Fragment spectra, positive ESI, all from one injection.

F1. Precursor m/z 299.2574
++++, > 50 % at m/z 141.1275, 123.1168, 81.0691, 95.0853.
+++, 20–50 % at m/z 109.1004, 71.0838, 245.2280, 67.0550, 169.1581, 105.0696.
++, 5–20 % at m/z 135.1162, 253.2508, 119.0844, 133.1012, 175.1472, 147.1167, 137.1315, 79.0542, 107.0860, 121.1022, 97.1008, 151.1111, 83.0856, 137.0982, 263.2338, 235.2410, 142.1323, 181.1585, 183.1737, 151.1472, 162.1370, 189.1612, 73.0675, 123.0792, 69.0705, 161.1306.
[M+H]+ of C18H34O3; best candidate, uncertain: 10-Oxooctadecanoic acid, CCCCCCCCC(=O)CCCCCCCCC(=O)O. Likely class: Fatty Acyls. Confidence 0.64. Retention 7.2 min.
Assigned peaks: 69.0705 = C5H9+; 79.0542 = C6H7+; 81.0691 = C6H9+; 83.0856 = C6H11+; 95.0853 = C7H11+; 97.1008 = C7H13+; 105.0696 = C8H9+; 107.0860 = C8H11+; 109.1004 = C8H13+; 119.0844 = C9H11+; 123.0792 = C8H11O+; 123.1168 = C9H15+; 133.1012 = C10H13+; 135.1162 = C10H15+; 137.1315 = C10H17+; 141.1275 = C9H17O+; 147.1167 = C11H15+; 151.1111 = C10H15O+; 151.1472 = C11H19+; 169.1581 = C11H21O+; 181.1585 = C12H21O+; 183.1737 = C12H23O+; 235.2410 = C17H31+ (CH2O2 + H2O lost); 253.2508 = C17H33O+ (CH2O2 lost)
Ranked candidates for C18H34O3 [M+H]+: 10-Oxooctadecanoic acid, CCCCCCCCC(=O)CCCCCCCCC(=O)O (0.64); other (0.36)

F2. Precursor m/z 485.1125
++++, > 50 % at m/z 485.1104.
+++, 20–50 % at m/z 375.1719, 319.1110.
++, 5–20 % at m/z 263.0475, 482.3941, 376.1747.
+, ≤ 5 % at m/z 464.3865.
Best ion formula, uncertain: C23H21F3N2NaO3S+. This ion alone may not settle the call. Retention 7.6 min.

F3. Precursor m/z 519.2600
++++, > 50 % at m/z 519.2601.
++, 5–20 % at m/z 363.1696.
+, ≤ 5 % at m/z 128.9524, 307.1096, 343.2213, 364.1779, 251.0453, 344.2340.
Best ion formula, uncertain: C32H36N2NaO3+. This ion alone may not settle the call. Confidence 0.73. Retention 7.8 min.
Assigned peaks: 344.2340 = C23H31NNa+; 519.2601 = C32H36N2NaO3+ precursor

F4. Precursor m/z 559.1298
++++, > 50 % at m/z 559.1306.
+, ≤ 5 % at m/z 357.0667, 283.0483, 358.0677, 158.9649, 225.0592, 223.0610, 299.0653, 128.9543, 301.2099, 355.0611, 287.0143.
Likely siloxane background ion. A better scan would help confirm this. Confidence 0.93. Retention 8.2 min.

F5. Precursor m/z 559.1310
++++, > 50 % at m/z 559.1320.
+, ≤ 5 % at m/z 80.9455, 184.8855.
Likely siloxane background ion. A better scan would help confirm this. Confidence 0.93. Retention 8.3 min.

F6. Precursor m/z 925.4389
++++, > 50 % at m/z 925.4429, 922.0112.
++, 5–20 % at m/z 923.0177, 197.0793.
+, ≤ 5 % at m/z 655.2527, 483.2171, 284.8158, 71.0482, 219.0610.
Best ion formula, uncertain: C44H70NaO19+. A better scan would help confirm this. Retention 8.8 min.

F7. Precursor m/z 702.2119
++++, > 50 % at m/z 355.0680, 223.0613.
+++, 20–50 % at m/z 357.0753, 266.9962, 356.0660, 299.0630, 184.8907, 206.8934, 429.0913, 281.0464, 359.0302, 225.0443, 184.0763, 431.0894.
Likely siloxane background ion. A better scan would help confirm this. Confidence 0.93. Retention 9.3 min.

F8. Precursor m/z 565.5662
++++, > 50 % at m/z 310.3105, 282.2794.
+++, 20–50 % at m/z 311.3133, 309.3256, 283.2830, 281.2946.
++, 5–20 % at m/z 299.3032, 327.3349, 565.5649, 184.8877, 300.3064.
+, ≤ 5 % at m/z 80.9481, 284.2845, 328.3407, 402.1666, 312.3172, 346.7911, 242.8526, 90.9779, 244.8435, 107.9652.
[M+H]+ of C36H72N2O2; probably N-[2-(hexadecanoylamino)ethyl]octadecanamide, CCCCCCCCCCCCCCCCCC(=O)NCCNC(=O)CCCCCCCCCCCCCCC or a near isomer. Likely class: Fatty Acyls. Confidence 0.73. Retention 9.4 min.
Assigned peaks: 281.2946 = C18H37N2+; 282.2794 = C18H36NO+; 309.3256 = C20H41N2+; 310.3105 = C20H40NO+; 327.3349 = C20H43N2O+; 565.5649 = C36H73N2O2+ precursor
Ranked candidates for C36H72N2O2 [M+H]+: N-[2-(hexadecanoylamino)ethyl]octadecanamide, CCCCCCCCCCCCCCCCCC(=O)NCCNC(=O)CCCCCCCCCCCCCCC (0.73); other (0.27)

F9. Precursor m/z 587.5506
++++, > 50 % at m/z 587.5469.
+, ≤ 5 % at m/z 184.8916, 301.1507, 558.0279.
Ion formula C36H72N2NaO2+; adduct and structure open. This ion alone may not settle the call. Retention 9.4 min.

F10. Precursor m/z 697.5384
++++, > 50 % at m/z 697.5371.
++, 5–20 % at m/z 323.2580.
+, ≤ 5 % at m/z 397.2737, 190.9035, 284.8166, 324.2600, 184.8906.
C42H74NaO6+; most likely C42H74O6 as [M+Na]+. No structure assigned. Likely class: Steroids and steroid derivatives. A better scan would help confirm this. Confidence 0.75. Retention 9.6 min.
Assigned peaks: 323.2580 = C20H35O3+; 697.5371 = C42H74NaO6+ precursor
Ranked candidates for C42H74O6 [M+Na]+: CCCCCCC(O)CCCCCCCCCCC(=O)OC1CCC2(C)C(CCC3C2CC(O)C2(C)C(C(C)CCC(=O)O)CCC32)C1 (in silico) (0.10); CCCCCCC(O)CCCCCCCCCCC(=O)OC1CCC2(C)C(C1)CC(O)C1C2CCC2(C)C(C(C)CCC(=O)O)CCC12 (in silico) (0.03); other (0.87)

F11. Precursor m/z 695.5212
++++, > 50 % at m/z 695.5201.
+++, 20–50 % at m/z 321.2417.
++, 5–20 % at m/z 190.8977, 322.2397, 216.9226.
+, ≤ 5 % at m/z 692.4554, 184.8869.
[M+Na]+ of C42H72O6; probably CCCCCCCCC=CCCCCCCCC(=O)OC1CCC2(C)C(C1)CC(O)C1C2CC(O)C2(C)C(C(C)CCC(=O)O)CCC12 or a near isomer. Likely class: Steroids and steroid derivatives. This ion alone may not settle the call. Confidence 0.73. Retention 9.6 min.
Assigned peaks: 321.2417 = C20H33O3+; 695.5201 = C42H72NaO6+ precursor

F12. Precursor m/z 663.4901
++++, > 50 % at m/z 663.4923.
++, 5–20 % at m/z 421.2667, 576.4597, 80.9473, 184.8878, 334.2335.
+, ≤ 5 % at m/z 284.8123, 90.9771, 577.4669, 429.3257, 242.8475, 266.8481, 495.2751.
Ion formula C36H68N2NaO7+; adduct and structure open. A better scan would help confirm this. Retention 9.8 min.

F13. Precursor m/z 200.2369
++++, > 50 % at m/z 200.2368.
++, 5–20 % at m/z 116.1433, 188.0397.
Ion formula C13H30N+; adduct and structure open. Likely class: Organonitrogen compounds. Confidence 0.91. Retention 10.0 min.
Assigned peaks: 116.1433 = C7H18N+ (C6H12 lost); 200.2368 = C13H30N+ precursor

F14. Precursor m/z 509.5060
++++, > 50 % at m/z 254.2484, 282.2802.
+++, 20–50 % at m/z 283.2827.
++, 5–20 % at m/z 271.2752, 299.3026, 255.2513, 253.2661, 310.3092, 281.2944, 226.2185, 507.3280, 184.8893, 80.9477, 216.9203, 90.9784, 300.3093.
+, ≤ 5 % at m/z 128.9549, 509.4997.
Best ion formula, uncertain: C32H65N2O2+. A better scan would help confirm this. Retention 10.5 min.

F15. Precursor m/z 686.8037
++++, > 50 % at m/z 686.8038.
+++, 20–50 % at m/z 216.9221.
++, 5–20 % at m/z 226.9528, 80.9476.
Likely inorganic or metal-containing ion. A better scan would help confirm this. Confidence 0.78. Retention 10.6 min.

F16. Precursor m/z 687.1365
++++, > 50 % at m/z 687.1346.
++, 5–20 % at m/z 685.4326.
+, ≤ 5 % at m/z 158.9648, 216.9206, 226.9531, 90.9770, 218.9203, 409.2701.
Likely inorganic or metal-containing ion. A better scan would help confirm this. Confidence 0.78. Retention 10.7 min.

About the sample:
Sample origin: Homo sapiens
MS platform: maXis
Study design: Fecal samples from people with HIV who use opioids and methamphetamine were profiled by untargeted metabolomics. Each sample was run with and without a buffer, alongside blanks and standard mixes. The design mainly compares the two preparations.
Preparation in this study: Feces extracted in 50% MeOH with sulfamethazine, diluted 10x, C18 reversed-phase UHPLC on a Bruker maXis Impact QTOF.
Extract: 50% methanol
Treatment: no buffer
Material: feces
Clinical group: HIV infection with opioid and methamphetamine addiction
Method: C18 RP-UHPLC, Bruker maXis Impact
Data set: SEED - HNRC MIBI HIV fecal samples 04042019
